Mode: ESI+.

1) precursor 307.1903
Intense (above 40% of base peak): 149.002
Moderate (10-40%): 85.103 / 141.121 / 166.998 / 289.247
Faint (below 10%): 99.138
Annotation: Composition C18H27O4+; not identified further. A better scan would help confirm this. Some main peaks are unassigned, so the spectrum may be mixed. RT 46.3 min.

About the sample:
Source: Homo sapiens
Instrument: LTQ Orbitrap Velos
Method: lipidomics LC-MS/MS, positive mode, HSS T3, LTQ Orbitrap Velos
Treatment: mock infection (no virus)
Time: 36 h
Material: primary lung fibroblasts
Project: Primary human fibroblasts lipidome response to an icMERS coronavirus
